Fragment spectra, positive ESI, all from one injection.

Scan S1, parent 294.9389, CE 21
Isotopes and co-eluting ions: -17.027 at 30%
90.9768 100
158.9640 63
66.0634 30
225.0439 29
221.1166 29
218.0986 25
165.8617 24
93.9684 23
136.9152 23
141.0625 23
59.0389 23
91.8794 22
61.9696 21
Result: Probably not a sample metabolite as such: salt cluster ion, C4O4F6Na3+. This scan alone may not settle the call. RT = 52 s

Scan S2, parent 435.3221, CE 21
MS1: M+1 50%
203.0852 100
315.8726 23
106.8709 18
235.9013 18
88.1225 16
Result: Tentative formulas, best first: C25H43N2O4+ 0.26. RT = 53 s

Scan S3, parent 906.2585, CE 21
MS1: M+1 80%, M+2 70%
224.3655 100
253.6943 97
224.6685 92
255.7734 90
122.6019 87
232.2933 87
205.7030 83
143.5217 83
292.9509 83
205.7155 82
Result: Reads as siloxane background ion. This scan alone may not settle the call. RT = 53 s

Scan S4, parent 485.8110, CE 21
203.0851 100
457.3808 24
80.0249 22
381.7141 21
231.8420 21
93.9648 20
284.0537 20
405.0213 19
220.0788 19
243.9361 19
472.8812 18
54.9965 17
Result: Reads as inorganic or metal-containing ion. This scan alone may not settle the call. RT = 53 s

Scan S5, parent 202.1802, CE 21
184.1697 100 C11H22NO+
170.1539 52 C10H20NO+
202.1805 50 precursor
72.0362 18
100.9827 17
Result: Ion C11H24NO2+, likely [M+H]+ of C11H23NO2; structure open. RT = 54 s.
Possible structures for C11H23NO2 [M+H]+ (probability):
- 11-aminoundecanoicacid, NCCCCCCCCCCC(=O)O: 30%
- none of these: 70%

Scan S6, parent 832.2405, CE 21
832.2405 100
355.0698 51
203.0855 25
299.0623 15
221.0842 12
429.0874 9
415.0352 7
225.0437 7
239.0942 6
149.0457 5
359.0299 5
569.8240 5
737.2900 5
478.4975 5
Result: Reads as siloxane background ion. RT = 55 s

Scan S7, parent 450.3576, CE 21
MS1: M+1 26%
60.0808 100 C3H10N+
203.0856 49
450.3572 19 precursor
312.8042 10
86.1120 10
327.2494 10
206.2159 9
358.1675 9
Result: Ion formula probably C27H48NO4+. This scan alone may not settle the call. RT = 56 s

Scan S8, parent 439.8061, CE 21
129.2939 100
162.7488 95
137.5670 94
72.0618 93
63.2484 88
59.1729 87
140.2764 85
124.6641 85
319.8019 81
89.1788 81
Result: Reads as inorganic or metal-containing ion. This scan alone may not settle the call. RT = 56 s

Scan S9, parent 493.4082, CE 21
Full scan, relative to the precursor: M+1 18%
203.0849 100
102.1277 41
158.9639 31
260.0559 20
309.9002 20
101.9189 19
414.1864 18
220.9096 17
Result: Ion formula probably C30H54NO4+. The selected precursor is its M+1 isotope peak. RT = 56 s

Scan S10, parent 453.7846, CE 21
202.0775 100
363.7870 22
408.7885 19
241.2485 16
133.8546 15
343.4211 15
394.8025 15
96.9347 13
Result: Reads as inorganic or metal-containing ion. This scan alone may not settle the call. RT = 57 s

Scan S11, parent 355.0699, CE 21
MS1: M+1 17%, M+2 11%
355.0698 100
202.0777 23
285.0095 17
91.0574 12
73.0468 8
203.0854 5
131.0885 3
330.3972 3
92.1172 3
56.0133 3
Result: Reads as siloxane background ion. RT = 57 s

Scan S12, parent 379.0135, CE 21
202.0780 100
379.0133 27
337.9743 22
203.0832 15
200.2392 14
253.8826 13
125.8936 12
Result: Reads as inorganic or metal-containing ion. This scan alone may not settle the call. RT = 58 s

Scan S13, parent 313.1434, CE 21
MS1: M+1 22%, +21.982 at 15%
202.0776 100 C16H10+•
203.0851 19 C16H11+
299.0617 16
177.7915 14
60.0476 12
Result: Ion formula probably C19H21O4+. RT = 58 s

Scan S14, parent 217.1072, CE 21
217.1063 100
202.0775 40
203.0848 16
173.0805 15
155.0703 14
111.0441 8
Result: Ion formula probably C10H17O5+. This spectrum alone may not be enough to confirm it. RT = 58 s

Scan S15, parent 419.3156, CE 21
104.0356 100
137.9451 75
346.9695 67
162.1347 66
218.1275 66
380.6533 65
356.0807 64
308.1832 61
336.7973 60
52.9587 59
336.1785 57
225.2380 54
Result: Ion formula probably C26H43O4+. This scan alone may not settle the call. Some main peaks are unassigned, so the spectrum may be mixed. RT = 60 s

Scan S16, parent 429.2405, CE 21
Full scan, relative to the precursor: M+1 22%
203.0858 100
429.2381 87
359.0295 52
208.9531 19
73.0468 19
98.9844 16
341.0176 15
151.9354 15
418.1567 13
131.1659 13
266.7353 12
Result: Reads as siloxane background ion. This scan alone may not settle the call. RT = 60 s

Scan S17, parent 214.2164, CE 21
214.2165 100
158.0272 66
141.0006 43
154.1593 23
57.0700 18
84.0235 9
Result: Ion formula probably C13H28NO+. RT = 62 s

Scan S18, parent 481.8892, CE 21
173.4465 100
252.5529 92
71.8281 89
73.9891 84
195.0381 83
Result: Reads as inorganic or metal-containing ion. This scan alone may not settle the call. RT = 62 s

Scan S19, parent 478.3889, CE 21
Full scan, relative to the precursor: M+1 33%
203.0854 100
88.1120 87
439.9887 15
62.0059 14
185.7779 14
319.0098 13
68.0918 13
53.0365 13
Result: Ion formula probably C29H52NO4+. RT = 64 s

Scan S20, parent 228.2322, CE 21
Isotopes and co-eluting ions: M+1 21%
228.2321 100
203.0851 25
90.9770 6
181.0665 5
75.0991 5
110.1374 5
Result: Ion formula probably C14H30NO+. This scan alone may not settle the call. RT = 64 s

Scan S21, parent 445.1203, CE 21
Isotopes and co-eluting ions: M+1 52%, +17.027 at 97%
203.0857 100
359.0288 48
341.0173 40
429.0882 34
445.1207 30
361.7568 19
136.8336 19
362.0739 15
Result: Reads as siloxane background ion. RT = 66 s

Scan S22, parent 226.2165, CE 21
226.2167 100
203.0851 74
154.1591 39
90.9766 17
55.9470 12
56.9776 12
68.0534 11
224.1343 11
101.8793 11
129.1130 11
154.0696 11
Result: Ion formula probably C14H28NO+. This scan alone may not settle the call. The spectrum may be mixed. RT = 66 s

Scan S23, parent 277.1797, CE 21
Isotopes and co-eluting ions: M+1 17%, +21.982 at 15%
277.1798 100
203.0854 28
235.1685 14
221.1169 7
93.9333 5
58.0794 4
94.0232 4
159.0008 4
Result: Ion formula probably C17H25O3+. RT = 66 s

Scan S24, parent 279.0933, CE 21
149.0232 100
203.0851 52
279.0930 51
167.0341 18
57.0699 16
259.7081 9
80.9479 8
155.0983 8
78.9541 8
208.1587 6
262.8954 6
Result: Ion formula probably C18H16OP+. This spectrum alone may not be enough to confirm it. The spectrum may be mixed. RT = 67 s

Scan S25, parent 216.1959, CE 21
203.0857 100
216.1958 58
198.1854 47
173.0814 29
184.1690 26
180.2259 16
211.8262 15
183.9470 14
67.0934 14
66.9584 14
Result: The ion is C12H26NO2+. This scan alone may not settle the call. Some main peaks are unassigned, so the spectrum may be mixed. RT = 67 s

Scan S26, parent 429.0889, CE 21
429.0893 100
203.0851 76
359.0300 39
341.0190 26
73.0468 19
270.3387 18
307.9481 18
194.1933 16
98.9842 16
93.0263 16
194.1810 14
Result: Reads as siloxane background ion. The spectrum may be mixed. RT = 67 s

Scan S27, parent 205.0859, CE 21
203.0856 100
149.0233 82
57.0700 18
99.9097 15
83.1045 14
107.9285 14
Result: Ion formula probably C12H13O3+. RT = 68 s

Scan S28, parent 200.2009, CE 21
200.2008 100 precursor
140.1433 26 C9H18N+
74.0963 3 C4H12N+
112.9690 2
61.0120 2
182.7881 2
51.9281 2
79.8695 2
179.2017 2
Result: Ion C12H26NO+, likely [M+H]+ of C12H25NO; structure open. RT = 68 s

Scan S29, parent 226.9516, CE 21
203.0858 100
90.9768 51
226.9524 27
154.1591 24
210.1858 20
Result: Probably not a sample metabolite as such: salt cluster ion, C3HO4F3Na3+. This scan alone may not settle the call. RT = 68 s

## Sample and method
Sample origin: Homo sapiens; human cytomegalovirus
Mass spectrometer: Thermo Orbitrap Exploris 240
Dose: 100 ug/mL
Method: positive mode, reversed phase C18
Time: 72 hours post infection
Treatment: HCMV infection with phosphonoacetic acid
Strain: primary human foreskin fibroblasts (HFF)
Material: cultured primary fibroblast cells
Data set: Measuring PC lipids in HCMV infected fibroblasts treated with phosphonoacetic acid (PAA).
